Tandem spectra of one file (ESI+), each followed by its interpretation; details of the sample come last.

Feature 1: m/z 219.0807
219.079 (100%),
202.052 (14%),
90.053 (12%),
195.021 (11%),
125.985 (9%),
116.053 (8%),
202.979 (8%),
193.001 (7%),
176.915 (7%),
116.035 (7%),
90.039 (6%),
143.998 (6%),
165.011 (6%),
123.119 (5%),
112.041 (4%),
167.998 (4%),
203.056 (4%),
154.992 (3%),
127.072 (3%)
Ion formula probably C8H15N2O3S+. This spectrum alone may not be enough to confirm it. RT 1.7 min.

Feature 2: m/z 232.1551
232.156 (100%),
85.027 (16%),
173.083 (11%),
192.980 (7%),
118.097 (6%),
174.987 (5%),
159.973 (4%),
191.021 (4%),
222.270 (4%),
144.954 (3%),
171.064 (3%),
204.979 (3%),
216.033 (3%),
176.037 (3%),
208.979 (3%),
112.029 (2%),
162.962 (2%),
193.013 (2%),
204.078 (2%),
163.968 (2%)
Ion formula probably C11H22NO4+. RT 1.7 min.

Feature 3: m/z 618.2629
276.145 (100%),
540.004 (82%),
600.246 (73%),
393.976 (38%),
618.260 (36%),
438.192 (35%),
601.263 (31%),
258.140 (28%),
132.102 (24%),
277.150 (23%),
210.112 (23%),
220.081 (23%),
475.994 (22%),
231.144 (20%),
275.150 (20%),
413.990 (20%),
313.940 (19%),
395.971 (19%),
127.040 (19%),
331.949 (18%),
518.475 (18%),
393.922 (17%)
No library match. No confident formula. Fragments with one fitting formula: 127.040 C6H7O3+. RT 1.8 min.

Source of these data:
Organism: Mus musculus
Acquired on: Bruker impact HD (Q-TOF)
Preparation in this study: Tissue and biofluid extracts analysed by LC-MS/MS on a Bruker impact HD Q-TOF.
Material: fetal liver
Treatment: saline (vehicle control)
Time: embryonic day 17.5
Data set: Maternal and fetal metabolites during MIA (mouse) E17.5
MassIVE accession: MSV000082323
